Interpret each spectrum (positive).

{"title": "S1", "precursor": 828.5151, "charge_state": "1+", "peaks": [[221.1380, 26], [177.1119, 155, "C8H17O4+"], [175.0963, 30], [133.0857, 539], [131.0702, 51, "C6H11O3+"], [117.0908, 24], [90.0629, 25], [89.0595, 999, "C4H9O2+"], [87.0440, 211, "C4H7O2+"], [73.0647, 27]]}
Likely OCCOCCOCCOCCOCCOCCOCCOCCOCCOCCOCCOCCOCCOCCOCCOCCOCCOCCO (C36H74O19, [M+NH4]+). Confidence 0.70. Elutes at 3.6 min.
Chance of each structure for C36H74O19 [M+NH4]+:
0.70 OCCOCCOCCOCCOCCOCCOCCOCCOCCOCCOCCOCCOCCOCCOCCOCCOCCOCCO
0.30 something else

{"title": "S2", "precursor": 666.4265, "charge_state": "1+", "peaks": [[666.4286, 62, "C29H64NO15+ precursor"], [649.3990, 56, "C29H61O15+ loss of NH3"], [221.1385, 32], [191.1272, 22], [177.1120, 202, "C8H17O4+"], [175.0964, 31], [147.1014, 384, "C7H15O3+"], [133.0858, 617], [131.0703, 46, "C6H11O3+"], [130.0861, 23], [117.0908, 62, "C6H13O2+"], [107.0702, 33], [104.0785, 30], [103.0753, 998, "C5H11O2+"], [90.0629, 24], [89.0596, 999, "C4H9O2+"], [87.0440, 173, "C4H7O2+"], [73.0648, 59, "C4H9O+"], [73.0284, 29], [59.0494, 837, "C3H7O+"]]}
Likely COCCOCCOCCOCCOCCOCCOCCOCCOCCOCCOCCOCCOCCOCCO (C29H60O15, [M+NH4]+). Likely class: Organooxygen compounds. Confidence 0.70. Elutes at 3.6 min.
Chance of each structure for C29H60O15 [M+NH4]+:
0.70 COCCOCCOCCOCCOCCOCCOCCOCCOCCOCCOCCOCCOCCOCCO
0.30 something else

{"title": "S3", "precursor": 326.2533, "charge_state": "1+", "peaks": [[309.2269, 200, "C15H33O6+ loss of NH3"], [280.2268, 24], [251.2018, 65], [193.1434, 23], [175.1327, 122, "C9H19O3+ loss of C6H17NO3"], [163.0750, 30], [137.0597, 34], [121.1010, 22], [117.0909, 426, "C6H13O2+"], [115.0752, 38], [109.1011, 50, "C8H13+"], [99.0804, 27], [95.0854, 54, "C7H11+"], [89.0596, 29], [81.0698, 42, "C6H9+"], [76.0393, 87], [67.0543, 21], [60.0527, 22], [59.0494, 999, "C3H7O+"], [57.0338, 75, "C3H5O+"]]}
Tentatively PPG (5), CC(O)COC(C)COC(C)COC(C)COC(C)CO (C15H32O6, [M+NH4]+). Confidence 0.68. Elutes at 3.7 min.
Chance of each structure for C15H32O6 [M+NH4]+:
0.68 PPG (5), CC(O)COC(C)COC(C)COC(C)COC(C)CO
0.09 OCCCOCCCOCCCOCCCOCCCO
0.03 CC(O)COCC(C)OC(C)COCC(C)OC(C)CO
0.20 something else

{"title": "S4", "precursor": 679.5101, "charge_state": "1+", "peaks": [[679.5098, 999, "C36H67N6O6+ precursor"], [662.5029, 32], [661.5001, 133, "C36H65N6O5+ loss of H2O"], [552.4484, 31, "C30H58N5O4+ loss of C6H9NO2"], [453.3449, 25], [452.3590, 63, "C24H46N5O3+"], [436.3168, 32, "C24H42N3O4+"], [435.3324, 64, "C24H43N4O3+"], [343.3064, 28, "C18H39N4O2+"], [337.2083, 24, "C13H29N4O6+"], [336.2275, 95, "C18H30N3O3+"], [326.2796, 91, "C18H36N3O2+"], [309.2532, 34, "C18H33N2O2+"], [228.1591, 52, "C12H22NO3+"], [227.1750, 37, "C12H23N2O2+"], [226.1911, 66, "C12H24N3O+"], [211.1519, 26], [210.1487, 398, "C12H20NO2+"], [209.1646, 369, "C12H21N2O+"], [182.1537, 70, "C11H20NO+"], [139.0864, 39, "C7H11N2O+"], [133.0858, 35], [128.0705, 38, "C6H10NO2+"], [111.0439, 18, "C6H7O2+"], [100.1120, 291, "C6H14N+"], [89.0596, 59], [83.0854, 24, "C6H11+"], [73.0284, 36, "C3H5O2+"]]}
[M+H]+ of C36H66N6O6; a weak lead is O=C1CCCCC(=O)NCCCCCCNC(=O)CCCCC(=O)NCCCCCCNC(=O)CCCCC(=O)NCCCCCCN1 or something close to it. Likely class: Lactams. Confidence 0.51. Elutes at 3.7 min.
Chance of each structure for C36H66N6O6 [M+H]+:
0.35 O=C1CCCCC(=O)NCCCCCCNC(=O)CCCCC(=O)NCCCCCCNC(=O)CCCCC(=O)NCCCCCCN1
0.65 something else

{"title": "S5", "precursor": 380.1910, "charge_state": "1+", "peaks": [[346.1577, 22], [345.1541, 262, "C16H25O8+ loss of H2O + NH3"], [235.1167, 26], [218.1101, 35], [217.1068, 444, "C10H17O5+ loss of C6H13NO4"], [194.1154, 20], [174.0840, 46], [173.0807, 999, "C8H13O4+"], [155.0700, 184, "C8H11O3+"], [129.0545, 35], [111.0439, 80, "C6H7O2+"], [101.0597, 27], [89.0597, 23]]}
Likely O=C(O)CCCCC(=O)OCCOCCOC(=O)CCCCC(=O)O (C16H26O9, [M+NH4]+). Likely class: Carboxylic acids and derivatives. Confidence 0.78. Elutes at 3.7 min.
Chance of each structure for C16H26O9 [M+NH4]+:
0.78 O=C(O)CCCCC(=O)OCCOCCOC(=O)CCCCC(=O)O
0.22 something else

{"title": "S6", "precursor": 872.5408, "charge_state": "1+", "peaks": [[855.5141, 20], [221.1381, 34], [177.1119, 211, "C8H17O4+"], [175.0963, 44, "C8H15O4+"], [134.0890, 21], [133.0858, 642], [131.0702, 67, "C6H11O3+"], [130.0862, 30], [117.0908, 31], [107.0702, 31], [90.0630, 23], [89.0596, 999, "C4H9O2+"], [87.0440, 234, "C4H7O2+"], [73.0648, 27]]}
Likely OCCOCCOCCOCCOCCOCCOCCOCCOCCOCCOCCOCCOCCOCCOCCOCCOCCOCCOCCO (C38H78O20, [M+NH4]+). Confidence 0.73. Elutes at 3.7 min.
Chance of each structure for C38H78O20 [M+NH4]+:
0.73 OCCOCCOCCOCCOCCOCCOCCOCCOCCOCCOCCOCCOCCOCCOCCOCCOCCOCCOCCO
0.27 something else

{"title": "S7", "precursor": 710.4515, "charge_state": "1+", "peaks": [[710.4583, 56, "C31H68NO16+ precursor"], [693.4254, 47, "C31H65O16+ loss of NH3"], [221.1384, 30], [191.1279, 25], [177.1120, 207, "C8H17O4+"], [175.0963, 33], [147.1015, 360, "C7H15O3+"], [134.0893, 30], [133.0858, 630], [131.0702, 51, "C6H11O3+"], [130.0860, 24], [117.0909, 66, "C6H13O2+"], [107.0702, 30], [104.0785, 24], [103.0753, 928, "C5H11O2+"], [90.0628, 22], [89.0596, 999, "C4H9O2+"], [87.0440, 204, "C4H7O2+"], [73.0648, 68, "C4H9O+"], [73.0284, 35], [59.0494, 792, "C3H7O+"]]}
Tentatively COCCOCCOCCOCCOCCOCCOCCOCCOCCOCCOCCOCCOCCOCCOCCO (C31H64O16, [M+NH4]+). Confidence 0.53. Elutes at 3.7 min.
Chance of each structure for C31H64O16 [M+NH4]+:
0.53 COCCOCCOCCOCCOCCOCCOCCOCCOCCOCCOCCOCCOCCOCCOCCO
0.47 something else

{"title": "S8", "precursor": 335.1228, "charge_state": "1+", "peaks": [[335.1221, 129, "C12H25NaO7P+ precursor"], [243.1587, 31], [222.0582, 42], [221.0547, 999, "C6H15NaO5P+ loss of C6H10O2"], [181.0494, 36], [148.1118, 25], [146.9817, 27], [115.0753, 521, "C6H11O2+"], [114.0913, 28], [91.0542, 27], [71.0491, 27]]}
Ion formula probably C12H25NaO7P+. Confidence 0.74. Elutes at 3.8 min.

{"title": "S9", "precursor": 346.2585, "charge_state": "1+", "peaks": [[346.2587, 478, "C18H36NO5+ precursor"], [228.1674, 91], [227.1639, 999, "C13H23O3+ loss of C5H13NO2"], [213.1483, 153, "C12H21O3+ loss of C6H15NO2"], [125.0961, 32], [113.0232, 21], [107.0855, 22], [99.0076, 24], [97.1012, 21], [95.0855, 63, "C7H11+"], [83.0855, 20], [81.0699, 75, "C6H9+"], [67.0543, 32]]}
C18H36NO5+; most likely C18H32O5 as [M+NH4]+. No structure assigned. Confidence 0.83. Elutes at 3.8 min.

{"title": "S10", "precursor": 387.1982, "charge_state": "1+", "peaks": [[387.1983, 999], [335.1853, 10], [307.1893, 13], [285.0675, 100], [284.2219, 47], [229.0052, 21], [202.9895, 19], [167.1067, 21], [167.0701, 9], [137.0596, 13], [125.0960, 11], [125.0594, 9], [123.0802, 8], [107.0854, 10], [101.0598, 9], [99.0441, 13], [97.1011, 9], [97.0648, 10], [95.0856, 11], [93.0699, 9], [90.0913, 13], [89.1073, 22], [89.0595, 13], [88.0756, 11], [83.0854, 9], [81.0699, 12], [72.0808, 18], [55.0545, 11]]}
Ion formula probably C17H32NaO8+. This ion alone may not settle the call. Elutes at 4.0 min.

{"title": "S11", "precursor": 597.3157, "charge_state": "1+", "peaks": [[300.1651, 59], [299.1615, 999, "C12H28O6P+"], [200.0767, 21], [199.0729, 654, "C6H16O5P+"], [143.0103, 62, "C2H8O5P+"], [133.0860, 24], [124.9996, 22], [103.0389, 26], [101.0961, 265, "C6H13O+"], [98.9841, 49, "H4O4P+"], [89.0596, 43, "C4H9O2+"], [83.0854, 131, "C6H11+"], [59.0494, 23], [57.0701, 221, "C4H9+"], [55.0545, 105, "C4H7+"]]}
Ion formula probably C24H55O12P2+. Confidence 0.89. Elutes at 4.0 min.

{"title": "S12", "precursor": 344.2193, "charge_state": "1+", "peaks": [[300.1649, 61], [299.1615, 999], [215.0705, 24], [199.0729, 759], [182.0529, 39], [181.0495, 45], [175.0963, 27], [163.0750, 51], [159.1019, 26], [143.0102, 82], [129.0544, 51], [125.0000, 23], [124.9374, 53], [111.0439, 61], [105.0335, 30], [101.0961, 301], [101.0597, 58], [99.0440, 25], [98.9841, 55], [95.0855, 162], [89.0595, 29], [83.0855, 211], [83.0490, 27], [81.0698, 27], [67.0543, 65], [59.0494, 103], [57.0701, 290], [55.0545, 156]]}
Ion formula probably C16H30N3O5+. This spectrum alone may not be enough to confirm it. Elutes at 4.0 min.

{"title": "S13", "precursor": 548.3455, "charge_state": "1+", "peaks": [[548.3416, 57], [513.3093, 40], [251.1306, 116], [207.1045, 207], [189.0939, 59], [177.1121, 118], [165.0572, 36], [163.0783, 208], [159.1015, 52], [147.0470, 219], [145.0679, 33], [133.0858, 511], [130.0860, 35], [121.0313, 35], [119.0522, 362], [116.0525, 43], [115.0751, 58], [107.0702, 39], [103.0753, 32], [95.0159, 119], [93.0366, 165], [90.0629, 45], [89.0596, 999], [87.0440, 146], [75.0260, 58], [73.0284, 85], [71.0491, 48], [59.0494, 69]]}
Low-mass fragments fit 159.1015 C8H15O3+, 115.0751 C6H11O2+, 89.0596 C4H9O2+, 87.0440 C4H7O2+, 73.0284 C3H5O2+, 59.0494 C3H7O+. Possible markers: 89.0596 (polyethylene glycol unit). Elutes at 4.0 min.

{"title": "S14", "precursor": 494.2224, "charge_state": "1+", "peaks": [[332.1419, 100], [331.1385, 999, "C15H23O8+ loss of C6H13NO4"], [313.1278, 200, "C15H21O7+ loss of C6H15NO5"], [295.1173, 38], [204.0950, 37], [203.0913, 617, "C9H15O5+"], [186.0841, 53], [185.0808, 887, "C9H13O4+"], [177.1120, 33], [147.0651, 121, "C6H11O4+"], [133.0859, 120], [129.0545, 250, "C6H9O3+"], [123.0803, 22], [111.0440, 308, "C6H7O2+"], [101.0597, 192, "C5H9O2+"], [89.0596, 234, "C4H9O2+"], [87.0440, 69, "C4H7O2+"], [83.0490, 47, "C5H7O+"], [80.0545, 22], [73.0284, 83, "C3H5O2+"], [59.0493, 29], [55.0545, 32]]}
Tentatively O=C(O)CCCCC(=O)OCC(COC(=O)CCCCC(=O)O)OC(=O)CCCCC(=O)O (C21H32O12, [M+NH4]+). Confidence 0.69. Elutes at 4.0 min.
Chance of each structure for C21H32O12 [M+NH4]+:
0.69 O=C(O)CCCCC(=O)OCC(COC(=O)CCCCC(=O)O)OC(=O)CCCCC(=O)O
0.31 something else

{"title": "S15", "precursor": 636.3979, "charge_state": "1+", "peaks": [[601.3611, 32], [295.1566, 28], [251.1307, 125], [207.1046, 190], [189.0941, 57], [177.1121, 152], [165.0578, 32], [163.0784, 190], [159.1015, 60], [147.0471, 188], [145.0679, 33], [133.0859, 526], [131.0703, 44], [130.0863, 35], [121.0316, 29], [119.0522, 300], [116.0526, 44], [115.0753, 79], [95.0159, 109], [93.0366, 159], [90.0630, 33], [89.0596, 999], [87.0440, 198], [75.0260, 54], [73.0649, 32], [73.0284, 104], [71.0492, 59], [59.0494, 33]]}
Low-mass fragments fit 159.1015 C8H15O3+, 115.0753 C6H11O2+, 89.0596 C4H9O2+, 87.0440 C4H7O2+, 73.0284 C3H5O2+, 71.0492 C4H7O+. Possible markers: 89.0596 (polyethylene glycol unit). Elutes at 4.1 min.

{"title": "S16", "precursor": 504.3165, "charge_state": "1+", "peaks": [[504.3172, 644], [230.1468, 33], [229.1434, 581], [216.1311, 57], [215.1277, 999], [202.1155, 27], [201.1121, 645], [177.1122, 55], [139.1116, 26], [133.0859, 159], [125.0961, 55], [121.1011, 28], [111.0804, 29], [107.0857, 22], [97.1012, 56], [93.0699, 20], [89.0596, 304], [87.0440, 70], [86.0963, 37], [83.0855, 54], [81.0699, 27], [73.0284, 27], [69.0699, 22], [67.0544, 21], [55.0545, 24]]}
Ranked ion formulas (unconfirmed): C25H46NO9+ (score 0.78, explains 91%). Under C25H46NO9+: assigned ions: 229.1434 C12H21O4+, 215.1277 C11H19O4+, 201.1121 C10H17O4+, 177.1122 C8H17O4+, 125.0961 C8H13O+, 97.1012 C7H13+, 89.0596 C4H9O2+, 87.0440 C4H7O2+, 83.0855 C6H11+. Elutes at 4.2 min.

{"title": "S17", "precursor": 474.3061, "charge_state": "1+", "peaks": [[474.3057, 351, "C24H44NO8+ precursor"], [216.1310, 67], [215.1276, 999, "C11H19O4+"], [125.0960, 43, "C8H13O+"], [97.1011, 44, "C7H13+"], [89.0596, 30]]}
Ion formula probably C24H44NO8+. Confidence 0.57. Elutes at 4.2 min.

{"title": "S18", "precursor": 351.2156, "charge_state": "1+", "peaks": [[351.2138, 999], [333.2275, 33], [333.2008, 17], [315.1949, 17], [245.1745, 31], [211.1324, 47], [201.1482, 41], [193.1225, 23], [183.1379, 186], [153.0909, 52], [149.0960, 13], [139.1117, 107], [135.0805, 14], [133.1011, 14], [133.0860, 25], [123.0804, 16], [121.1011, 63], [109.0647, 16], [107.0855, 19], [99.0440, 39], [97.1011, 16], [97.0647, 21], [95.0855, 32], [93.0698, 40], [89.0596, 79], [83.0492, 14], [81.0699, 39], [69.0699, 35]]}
Low-mass fragments fit 149.0960 C10H13O+, 139.1117 C9H15O+, 135.0805 C9H11O+, 123.0804 C8H11O+, 121.1011 C9H13+, 109.0647 C7H9O+, 107.0855 C8H11+, 99.0440 C5H7O2+, 97.1011 C7H13+, 97.0647 C6H9O+, 95.0855 C7H11+, 93.0698 C7H9+, 89.0596 C4H9O2+, 83.0492 C5H7O+, 81.0699 C6H9+, 69.0699 C5H9+. Possible markers: 89.0596 (polyethylene glycol unit). Ranked ion formulas (unconfirmed): C20H31O5+ (score 0.49, explains 92%). Elutes at 4.2 min.

{"title": "S19", "precursor": 293.1743, "charge_state": "1+", "peaks": [[293.1731, 923, "C17H25O4+ precursor"], [275.2006, 201], [275.1648, 217, "C17H23O3+ loss of H2O"], [247.1690, 999, "C16H23O2+ loss of CH2O2"], [229.1586, 369, "C16H21O+ loss of CH2O2 + H2O"], [193.1586, 136, "C13H21O+ loss of C4H4O3"], [189.1274, 162, "C13H17O+ loss of C4H8O3"], [155.1063, 141, "C9H15O2+ loss of C8H10O2"], [151.1117, 136, "C10H15O+ loss of C7H10O3"], [149.0960, 153, "C10H13O+ loss of C7H12O3"], [147.1166, 113, "C11H15+ loss of C6H10O4"], [145.1010, 122, "C11H13+ loss of C6H12O4"], [133.1009, 147], [127.1116, 209, "C8H15O+ loss of C9H10O3"], [125.0960, 190, "C8H13O+ loss of C9H12O3"], [123.0803, 270, "C8H11O+ loss of C9H14O3"], [119.0854, 140, "C9H11+ loss of C8H14O4"], [109.1011, 204, "C8H13+ loss of C9H12O4"], [107.0855, 260, "C8H11+ loss of C9H14O4"], [105.0698, 163, "C8H9+ loss of C9H16O4"], [101.0597, 171, "C5H9O2+ loss of C12H16O2"], [99.0804, 119, "C6H11O+ loss of C11H14O3"], [99.0440, 134, "C5H7O2+ loss of C12H18O2"], [95.0855, 205, "C7H11+ loss of C10H14O4"], [93.0698, 133, "C7H9+"], [81.0699, 152, "C6H9+"], [71.0491, 186, "C4H7O+"], [69.0700, 119, "C5H9+"]]}
Ion formula probably C17H25O4+. A better scan would help confirm this. Confidence 0.86. Elutes at 4.3 min.

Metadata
Source given for the study: built environment
Mass spectrometer: Q Exactive
Preparation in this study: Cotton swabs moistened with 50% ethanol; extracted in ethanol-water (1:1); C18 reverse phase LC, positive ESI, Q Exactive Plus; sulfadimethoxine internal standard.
Material: linoleum surface swab
Method: C18 positive ESI Q Exactive Plus
Extract: 50% ethanol
Surface location: elevatorFloor
Setting: research building
Project: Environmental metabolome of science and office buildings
